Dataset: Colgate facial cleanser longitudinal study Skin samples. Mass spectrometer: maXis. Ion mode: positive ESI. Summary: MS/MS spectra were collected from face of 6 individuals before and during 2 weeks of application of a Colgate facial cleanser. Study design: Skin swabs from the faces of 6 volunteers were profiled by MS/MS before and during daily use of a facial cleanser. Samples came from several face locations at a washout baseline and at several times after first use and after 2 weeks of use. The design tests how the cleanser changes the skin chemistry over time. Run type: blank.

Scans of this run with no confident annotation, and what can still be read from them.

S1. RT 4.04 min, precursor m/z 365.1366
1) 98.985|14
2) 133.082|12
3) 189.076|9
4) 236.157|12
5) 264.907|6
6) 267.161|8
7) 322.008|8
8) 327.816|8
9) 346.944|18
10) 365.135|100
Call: The ion is C20H22NaO5+. Another ion of the same compound would help confirm this.

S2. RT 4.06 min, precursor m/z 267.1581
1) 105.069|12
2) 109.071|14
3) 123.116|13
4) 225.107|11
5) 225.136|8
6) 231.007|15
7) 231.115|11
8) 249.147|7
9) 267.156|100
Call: The ion is C15H23O4+. This scan alone may not settle the call.

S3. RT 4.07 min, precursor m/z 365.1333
1) 149.021|19 (C6H6NaO3+)
2) 165.076|22 (C6H13O5+)
3) 217.040|12
4) 222.852|12
5) 243.137|15
6) 277.168|16
7) 291.989|12
8) 365.136|100 (C20H22NaO5+ precursor)
Call: Tentatively Di(propylene glycol) dibenzoate, CC(COCC(C)OC(=O)c1ccccc1)OC(=O)c1ccccc1 or a related isomer (C20H22O5, [M+Na]+). Another ion of the same compound would help confirm this.

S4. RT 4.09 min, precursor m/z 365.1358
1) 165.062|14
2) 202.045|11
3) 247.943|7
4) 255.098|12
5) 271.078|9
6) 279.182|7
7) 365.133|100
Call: Ion formula probably C20H22NaO5+. Another ion of the same compound would help confirm this.

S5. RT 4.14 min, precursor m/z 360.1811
1) 85.025|13
2) 163.074|100 (C10H11O2+)
3) 163.108|2
4) 164.078|12
5) 193.086|3
6) 203.110|10
7) 234.076|3
8) 263.062|9
9) 282.284|7
10) 282.802|6
11) 301.209|7
12) 306.214|5
13) 325.197|9
14) 331.188|6
15) 358.199|10
Call: Ion formula probably C20H26NO5+. Another ion of the same compound would help confirm this.

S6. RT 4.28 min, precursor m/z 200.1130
1) 75.044|12 (C3H7O2+)
2) 90.978|16
3) 91.039|100 (C3H7O3+)
4) 132.098|11
5) 161.011|10
6) 165.086|14
7) 181.044|5
8) 181.087|30
9) 183.101|12
Call: Ion C6H18NO6+, likely [M+NH4]+ of C6H14O6; structure open. This scan alone may not settle the call.

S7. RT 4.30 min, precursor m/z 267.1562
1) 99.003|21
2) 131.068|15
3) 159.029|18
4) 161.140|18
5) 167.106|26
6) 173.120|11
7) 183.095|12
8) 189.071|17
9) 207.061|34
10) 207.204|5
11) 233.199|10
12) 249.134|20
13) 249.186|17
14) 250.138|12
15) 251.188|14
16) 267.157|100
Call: Ion formula probably C15H23O4+. This scan alone may not settle the call.

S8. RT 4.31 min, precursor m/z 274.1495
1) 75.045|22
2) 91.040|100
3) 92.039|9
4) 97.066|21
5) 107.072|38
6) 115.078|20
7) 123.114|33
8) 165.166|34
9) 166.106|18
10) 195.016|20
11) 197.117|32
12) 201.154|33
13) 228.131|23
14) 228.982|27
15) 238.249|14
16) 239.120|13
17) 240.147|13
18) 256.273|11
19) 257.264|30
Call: Fragments with one fitting formula: 97.066 C6H9O+, 75.045 C3H7O2+.

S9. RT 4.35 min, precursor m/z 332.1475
1) 100.076|9
2) 149.061|100 (C9H9O2+)
3) 150.066|13
4) 156.013|12
5) 169.048|4 (C8H9O4+)
6) 182.073|7
7) 203.113|5
8) 222.082|6
9) 270.052|9
10) 297.062|9
11) 308.048|7
12) 315.125|8 (C18H19O5+ (loss of NH3))
Call: Tentatively Diethylene glycol dibenzoate, O=C(OCCOCCOC(=O)c1ccccc1)c1ccccc1 or a related isomer (C18H18O5, [M+NH4]+).
Ranked candidates for C18H18O5 [M+NH4]+: Diethylene glycol dibenzoate, O=C(OCCOCCOC(=O)c1ccccc1)c1ccccc1: 37%; something else: 63%

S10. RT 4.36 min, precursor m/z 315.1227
1) 125.095|14 (C8H13O+)
2) 140.064|7
3) 149.060|100 (C9H9O2+)
4) 235.096|13 (C13H15O4+ (loss of C5H4O))
5) 241.112|11
6) 254.965|11
7) 255.197|10
8) 261.108|14
9) 279.229|10
10) 297.166|11
11) 297.252|11
Call: Ion formula probably C18H19O5+.

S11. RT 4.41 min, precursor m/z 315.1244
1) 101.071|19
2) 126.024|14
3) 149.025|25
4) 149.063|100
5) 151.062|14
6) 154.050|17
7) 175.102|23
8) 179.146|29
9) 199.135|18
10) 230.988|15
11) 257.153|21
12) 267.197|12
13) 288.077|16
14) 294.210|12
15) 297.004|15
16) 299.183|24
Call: Ion formula probably C18H19O5+. This scan alone may not settle the call. Some main peaks are unassigned, so the spectrum may be mixed.

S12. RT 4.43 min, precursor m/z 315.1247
1) 105.037|9
2) 149.061|100 (C9H9O2+)
3) 150.064|19
4) 152.186|4
5) 217.200|15
6) 228.849|4
7) 240.243|17
8) 255.008|9
9) 257.151|15
10) 274.114|12
11) 279.242|10
12) 297.253|10
13) 313.226|6
Call: Likely Diethylene glycol dibenzoate, O=C(OCCOCCOC(=O)c1ccccc1)c1ccccc1 (C18H18O5, [M+H]+). This scan alone may not settle the call.
Ranked candidates for C18H18O5 [M+H]+: Diethylene glycol dibenzoate, O=C(OCCOCCOC(=O)c1ccccc1)c1ccccc1: 76%; something else: 24%

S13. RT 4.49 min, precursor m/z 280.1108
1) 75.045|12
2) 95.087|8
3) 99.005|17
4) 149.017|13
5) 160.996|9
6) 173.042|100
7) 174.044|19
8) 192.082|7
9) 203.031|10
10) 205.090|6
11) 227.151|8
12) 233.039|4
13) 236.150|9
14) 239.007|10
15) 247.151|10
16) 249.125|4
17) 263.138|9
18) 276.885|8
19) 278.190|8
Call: Fragments with one fitting formula: 95.087 C7H11+, 75.045 C3H7O2+. Formula candidates: C13H18N3O2S+ (41% of fragment height).

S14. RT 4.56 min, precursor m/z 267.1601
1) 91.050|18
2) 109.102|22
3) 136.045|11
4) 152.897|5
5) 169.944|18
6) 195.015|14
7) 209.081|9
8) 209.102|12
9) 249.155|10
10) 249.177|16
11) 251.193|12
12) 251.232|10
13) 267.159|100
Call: Ion formula probably C15H23O4+. This scan alone may not settle the call.

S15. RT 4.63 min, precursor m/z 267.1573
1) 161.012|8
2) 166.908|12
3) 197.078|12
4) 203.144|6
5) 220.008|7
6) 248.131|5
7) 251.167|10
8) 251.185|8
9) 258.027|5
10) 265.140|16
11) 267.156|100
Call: Ion formula probably C15H23O4+. This scan alone may not settle the call.

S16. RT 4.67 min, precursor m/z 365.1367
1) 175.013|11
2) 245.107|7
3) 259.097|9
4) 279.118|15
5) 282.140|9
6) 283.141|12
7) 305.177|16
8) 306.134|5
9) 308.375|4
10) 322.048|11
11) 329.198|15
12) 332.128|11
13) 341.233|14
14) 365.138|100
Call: Ion formula probably C20H22NaO5+. Another ion of the same compound would help confirm this.

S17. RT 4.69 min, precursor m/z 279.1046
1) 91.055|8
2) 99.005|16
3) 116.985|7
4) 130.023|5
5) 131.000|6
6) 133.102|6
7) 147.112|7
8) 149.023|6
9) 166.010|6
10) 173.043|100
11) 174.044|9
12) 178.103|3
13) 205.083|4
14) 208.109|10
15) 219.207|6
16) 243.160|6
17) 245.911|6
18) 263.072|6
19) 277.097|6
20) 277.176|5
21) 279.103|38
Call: Fragments with one fitting formula: 147.112 C6H15N2O2+, 91.055 C7H7+.

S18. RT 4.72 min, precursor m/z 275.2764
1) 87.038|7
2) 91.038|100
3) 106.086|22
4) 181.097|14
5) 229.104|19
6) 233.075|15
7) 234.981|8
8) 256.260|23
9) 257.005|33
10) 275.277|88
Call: No annotation.

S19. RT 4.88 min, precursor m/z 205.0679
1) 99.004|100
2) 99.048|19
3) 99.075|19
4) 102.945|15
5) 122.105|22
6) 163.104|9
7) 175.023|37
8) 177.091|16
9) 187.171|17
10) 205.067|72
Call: Ion formula probably C6H14NaO6+.

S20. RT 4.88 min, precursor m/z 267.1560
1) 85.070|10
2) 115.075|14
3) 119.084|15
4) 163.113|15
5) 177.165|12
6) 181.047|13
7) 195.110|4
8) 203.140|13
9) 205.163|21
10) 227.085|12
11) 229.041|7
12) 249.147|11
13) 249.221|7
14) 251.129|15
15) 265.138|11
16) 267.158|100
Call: Ion formula probably C13H24NaO4+. This scan alone may not settle the call.

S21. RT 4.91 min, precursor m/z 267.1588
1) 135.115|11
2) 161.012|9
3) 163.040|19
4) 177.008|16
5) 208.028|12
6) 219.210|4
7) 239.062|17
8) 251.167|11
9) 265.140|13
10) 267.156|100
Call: The ion is C15H23O4+. This scan alone may not settle the call.

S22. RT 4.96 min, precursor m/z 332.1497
1) 105.036|7
2) 122.057|5
3) 149.060|100 (C9H9O2+)
4) 150.066|17
5) 168.996|5
6) 173.087|7
7) 176.988|6
8) 187.002|5
9) 200.962|5
10) 252.998|3
11) 257.081|7 (C15H13O4+ (loss of C3H9NO))
12) 267.190|9
13) 275.154|8
14) 293.060|6
15) 295.207|6
16) 315.088|5
17) 315.119|11
18) 315.189|9
19) 316.052|5
20) 321.208|7
21) 332.154|7
Call: Likely Diethylene glycol dibenzoate, O=C(OCCOCCOC(=O)c1ccccc1)c1ccccc1 (C18H18O5, [M+NH4]+). This scan alone may not settle the call.
Ranked candidates for C18H18O5 [M+NH4]+: Diethylene glycol dibenzoate, O=C(OCCOCCOC(=O)c1ccccc1)c1ccccc1: 73%; something else: 27%
